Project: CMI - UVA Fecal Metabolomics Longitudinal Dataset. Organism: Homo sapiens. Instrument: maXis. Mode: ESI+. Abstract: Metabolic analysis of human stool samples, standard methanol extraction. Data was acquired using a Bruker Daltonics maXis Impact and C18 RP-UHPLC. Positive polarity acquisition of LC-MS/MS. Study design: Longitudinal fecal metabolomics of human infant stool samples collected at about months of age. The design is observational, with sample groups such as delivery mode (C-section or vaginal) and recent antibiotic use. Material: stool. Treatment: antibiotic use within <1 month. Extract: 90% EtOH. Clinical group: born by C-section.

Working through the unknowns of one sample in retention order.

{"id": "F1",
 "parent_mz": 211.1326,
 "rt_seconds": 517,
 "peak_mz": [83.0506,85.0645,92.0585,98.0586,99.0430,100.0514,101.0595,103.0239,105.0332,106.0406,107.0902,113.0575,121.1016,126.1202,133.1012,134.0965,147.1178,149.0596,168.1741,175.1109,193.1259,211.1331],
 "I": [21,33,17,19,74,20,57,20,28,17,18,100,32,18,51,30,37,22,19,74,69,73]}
Composition C12H19O3+; not identified further.

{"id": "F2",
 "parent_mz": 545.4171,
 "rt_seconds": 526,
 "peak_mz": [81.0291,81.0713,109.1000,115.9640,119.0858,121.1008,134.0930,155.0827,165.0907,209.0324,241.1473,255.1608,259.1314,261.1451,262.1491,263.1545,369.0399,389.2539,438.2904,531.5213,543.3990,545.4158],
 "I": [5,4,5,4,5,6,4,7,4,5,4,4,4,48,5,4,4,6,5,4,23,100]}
Small ions: 165.0907 C10H13O2+, 121.1008 C9H13+, 119.0858 C9H11+. No confident formula. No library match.

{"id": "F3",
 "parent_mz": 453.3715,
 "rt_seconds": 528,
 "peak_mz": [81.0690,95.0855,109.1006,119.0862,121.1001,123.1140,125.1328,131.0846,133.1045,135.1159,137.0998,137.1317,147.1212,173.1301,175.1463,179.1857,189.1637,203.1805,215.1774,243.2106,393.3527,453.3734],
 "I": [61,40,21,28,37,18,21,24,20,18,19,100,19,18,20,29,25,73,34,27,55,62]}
Tentative composition C31H49O2+.

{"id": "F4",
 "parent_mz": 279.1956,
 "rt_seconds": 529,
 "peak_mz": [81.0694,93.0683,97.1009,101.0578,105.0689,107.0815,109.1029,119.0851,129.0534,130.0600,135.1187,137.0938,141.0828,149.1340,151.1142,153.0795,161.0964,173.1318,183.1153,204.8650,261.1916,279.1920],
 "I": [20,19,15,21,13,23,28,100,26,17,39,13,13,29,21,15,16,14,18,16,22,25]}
Composition C17H27O3+; not identified further. Much of the strong signal is not assigned to this ion.

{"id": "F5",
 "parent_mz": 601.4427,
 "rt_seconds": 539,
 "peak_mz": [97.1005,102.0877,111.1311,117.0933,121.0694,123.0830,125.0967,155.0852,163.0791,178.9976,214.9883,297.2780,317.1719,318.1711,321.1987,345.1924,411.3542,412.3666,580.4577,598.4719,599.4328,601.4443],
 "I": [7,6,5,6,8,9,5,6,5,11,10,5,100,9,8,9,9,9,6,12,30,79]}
Small ions: 155.0852 C12H11+, 97.1005 C7H13+. No confident formula. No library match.

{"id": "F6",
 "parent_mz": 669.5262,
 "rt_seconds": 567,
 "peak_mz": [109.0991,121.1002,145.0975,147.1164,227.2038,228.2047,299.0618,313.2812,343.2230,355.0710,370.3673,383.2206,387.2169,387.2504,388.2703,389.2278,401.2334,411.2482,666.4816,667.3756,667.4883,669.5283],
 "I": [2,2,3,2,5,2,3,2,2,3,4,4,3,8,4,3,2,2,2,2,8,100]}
Small ions: 147.1164 C11H15+. No confident formula. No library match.

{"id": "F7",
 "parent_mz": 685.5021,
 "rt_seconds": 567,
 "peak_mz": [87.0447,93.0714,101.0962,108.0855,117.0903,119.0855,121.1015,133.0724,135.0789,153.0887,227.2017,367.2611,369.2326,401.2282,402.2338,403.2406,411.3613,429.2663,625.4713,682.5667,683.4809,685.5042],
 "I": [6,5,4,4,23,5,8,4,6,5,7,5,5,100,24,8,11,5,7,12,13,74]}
Small ions: 121.1015 C9H13+, 119.0855 C9H11+. No confident formula. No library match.

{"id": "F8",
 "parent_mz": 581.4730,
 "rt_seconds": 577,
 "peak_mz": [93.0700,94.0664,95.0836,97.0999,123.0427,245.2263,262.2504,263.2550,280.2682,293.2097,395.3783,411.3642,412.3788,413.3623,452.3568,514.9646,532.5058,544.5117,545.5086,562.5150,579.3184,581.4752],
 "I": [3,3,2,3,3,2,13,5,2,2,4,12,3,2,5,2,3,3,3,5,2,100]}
Small ions: 93.0700 C7H9+. No confident formula. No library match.
